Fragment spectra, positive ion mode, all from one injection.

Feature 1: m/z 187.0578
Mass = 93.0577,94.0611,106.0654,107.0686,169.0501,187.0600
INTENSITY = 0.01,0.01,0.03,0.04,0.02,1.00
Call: Formula: undetermined. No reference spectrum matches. The spectrum may be mixed. RT 764 s. Collision energy 30.

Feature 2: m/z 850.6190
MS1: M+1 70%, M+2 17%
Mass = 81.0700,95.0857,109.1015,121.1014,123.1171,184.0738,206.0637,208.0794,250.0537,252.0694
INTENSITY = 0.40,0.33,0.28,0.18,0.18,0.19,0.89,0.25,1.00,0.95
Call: Fragments with one fitting formula: 123.1171 C9H15+, 109.1015 C8H13+, 95.0857 C7H11+, 81.0700 C6H9+. Formula: undetermined. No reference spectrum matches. RT 737 s. Collision energy 30.

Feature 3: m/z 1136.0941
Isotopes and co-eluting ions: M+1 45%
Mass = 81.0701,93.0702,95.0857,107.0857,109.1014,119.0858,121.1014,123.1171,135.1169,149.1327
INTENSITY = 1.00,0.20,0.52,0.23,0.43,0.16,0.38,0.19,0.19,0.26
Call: Fragments with one fitting formula: 149.1327 C11H17+, 135.1169 C10H15+, 123.1171 C9H15+, 119.0858 C9H11+, 109.1014 C8H13+, 107.0857 C8H11+, 95.0857 C7H11+, 93.0702 C7H9+, 81.0701 C6H9+. Formula: undetermined. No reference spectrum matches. RT 741 s. Collision energy 30.

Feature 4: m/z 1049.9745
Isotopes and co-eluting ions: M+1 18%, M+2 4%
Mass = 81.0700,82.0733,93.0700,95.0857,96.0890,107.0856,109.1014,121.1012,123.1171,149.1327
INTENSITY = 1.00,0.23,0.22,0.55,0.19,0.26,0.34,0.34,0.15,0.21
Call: Fragments with one fitting formula: 149.1327 C11H17+, 123.1171 C9H15+, 109.1014 C8H13+, 107.0856 C8H11+, 95.0857 C7H11+, 93.0700 C7H9+, 81.0700 C6H9+. Formula: undetermined. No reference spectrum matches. RT 722 s. Collision energy 30.

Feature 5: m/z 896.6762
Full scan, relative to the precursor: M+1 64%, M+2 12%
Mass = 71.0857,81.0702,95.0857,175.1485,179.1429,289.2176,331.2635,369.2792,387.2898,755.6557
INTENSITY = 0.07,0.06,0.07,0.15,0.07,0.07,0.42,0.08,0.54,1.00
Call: Ion formula probably C51H95NO9P+. RT 729 s. Collision energy 30.
Peaks:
  71.0857 C5H11+
  81.0702 C6H9+
  95.0857 C7H11+
  175.1485 C13H19+
  179.1429 C12H19O+
  289.2176 C19H29O2+
  331.2635 C22H35O2+
  369.2792 C25H37O2+
  387.2898 C25H39O3+
  755.6557 C49H87O5+

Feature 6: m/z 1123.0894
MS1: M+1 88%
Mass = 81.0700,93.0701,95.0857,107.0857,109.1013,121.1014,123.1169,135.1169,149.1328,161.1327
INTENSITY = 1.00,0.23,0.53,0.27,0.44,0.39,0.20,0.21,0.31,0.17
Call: Fragments with one fitting formula: 161.1327 C12H17+, 149.1328 C11H17+, 135.1169 C10H15+, 123.1169 C9H15+, 109.1013 C8H13+, 107.0857 C8H11+, 95.0857 C7H11+, 93.0701 C7H9+, 81.0700 C6H9+. Formula: undetermined. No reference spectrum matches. RT 743 s. Collision energy 30.

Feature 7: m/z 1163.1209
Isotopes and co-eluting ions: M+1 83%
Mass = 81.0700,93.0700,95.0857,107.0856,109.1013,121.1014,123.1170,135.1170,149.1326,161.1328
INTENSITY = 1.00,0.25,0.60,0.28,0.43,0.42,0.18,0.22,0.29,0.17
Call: Fragments with one fitting formula: 161.1328 C12H17+, 149.1326 C11H17+, 135.1170 C10H15+, 123.1170 C9H15+, 109.1013 C8H13+, 107.0856 C8H11+, 95.0857 C7H11+, 93.0700 C7H9+, 81.0700 C6H9+. Formula: undetermined. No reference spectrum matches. RT 744 s. Collision energy 30.

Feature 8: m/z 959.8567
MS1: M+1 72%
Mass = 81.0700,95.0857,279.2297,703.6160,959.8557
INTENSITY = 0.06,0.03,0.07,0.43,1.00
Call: Fragments with one fitting formula: 95.0857 C7H11+, 81.0700 C6H9+. Formula: undetermined. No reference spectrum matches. RT 718 s. Collision energy 30.

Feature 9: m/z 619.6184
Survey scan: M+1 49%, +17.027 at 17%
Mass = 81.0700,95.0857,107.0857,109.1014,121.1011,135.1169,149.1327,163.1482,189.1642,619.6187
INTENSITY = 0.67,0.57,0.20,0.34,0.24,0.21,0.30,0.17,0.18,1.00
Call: Tentative formulas, best first: C45H79+ 0.84. If right, neutral C45H78, [M+H]+. If C45H79+: assigned ions: 189.1642 C14H21+, 163.1482 C12H19+, 149.1327 C11H17+, 135.1169 C10H15+, 109.1014 C8H13+, 107.0857 C8H11+, 95.0857 C7H11+, 81.0700 C6H9+. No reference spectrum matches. RT 719 s. Collision energy 30.

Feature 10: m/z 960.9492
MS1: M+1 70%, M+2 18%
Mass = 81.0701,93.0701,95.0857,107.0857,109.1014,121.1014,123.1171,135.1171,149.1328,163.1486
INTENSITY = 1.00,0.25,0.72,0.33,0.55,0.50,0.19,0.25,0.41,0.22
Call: Fragments with one fitting formula: 163.1486 C12H19+, 149.1328 C11H17+, 135.1171 C10H15+, 123.1171 C9H15+, 109.1014 C8H13+, 107.0857 C8H11+, 95.0857 C7H11+, 93.0701 C7H9+, 81.0701 C6H9+. Formula: undetermined. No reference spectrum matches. RT 731 s. Collision energy 30.

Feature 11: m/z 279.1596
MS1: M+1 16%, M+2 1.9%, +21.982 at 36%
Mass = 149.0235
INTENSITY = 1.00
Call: Tentatively Dibutyl phthalate, CCCCOC(=O)c1ccccc1C(=O)OCCCC or a related isomer (C16H22O4, [M+H]+). Class: Benzene and substituted derivatives. RT 766 s. Collision energy 30.
Peaks:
  149.0235 C8H5O3+
Structure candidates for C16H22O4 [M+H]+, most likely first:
  Dibutyl phthalate, CCCCOC(=O)c1ccccc1C(=O)OCCCC 0.48
  Diisobutyl phthalate, CC(C)COC(=O)c1ccccc1C(=O)OCC(C)C 0.05
  Octyl hydrogen phthalate, CCCCCCCCOC(=O)c1ccccc1C(=O)O 0.05
  Butyl isobutyl phthalate, CCCCOC(=O)c1ccccc1C(=O)OCC(C)C 0.04
  not listed 0.38

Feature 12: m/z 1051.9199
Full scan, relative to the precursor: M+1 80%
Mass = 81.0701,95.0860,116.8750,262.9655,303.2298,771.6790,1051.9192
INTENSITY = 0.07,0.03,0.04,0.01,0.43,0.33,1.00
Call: Fragments with one fitting formula: 95.0860 C7H11+, 81.0701 C6H9+. Formula: undetermined. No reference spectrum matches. RT 721 s. Collision energy 30.

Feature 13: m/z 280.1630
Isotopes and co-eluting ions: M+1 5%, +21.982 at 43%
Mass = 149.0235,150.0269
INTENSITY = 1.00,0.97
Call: Tentatively Dibutyl phthalate, CCCCOC(=O)c1ccccc1C(=O)OCCCC or a related isomer (C16H22O4, [M+H]+). Class: Benzene and substituted derivatives. The selected precursor is its M+1 isotope peak. RT 772 s. Collision energy 30.

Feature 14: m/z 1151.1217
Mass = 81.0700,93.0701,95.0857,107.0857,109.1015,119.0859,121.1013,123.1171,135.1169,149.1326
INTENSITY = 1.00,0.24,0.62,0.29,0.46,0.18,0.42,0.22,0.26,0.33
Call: Fragments with one fitting formula: 149.1326 C11H17+, 135.1169 C10H15+, 123.1171 C9H15+, 119.0859 C9H11+, 109.1015 C8H13+, 107.0857 C8H11+, 95.0857 C7H11+, 93.0701 C7H9+, 81.0700 C6H9+. Formula: undetermined. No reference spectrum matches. RT 746 s. Collision energy 30.

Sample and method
Species: Arabidopsis thaliana
Acquired on: Thermo Q Exactive HF hybrid Orbitrap
Method: lipidomics, CSH C18, positive mode
Material: plant tissue
Study: Arabidopsis Nit1 knockout metabolomics
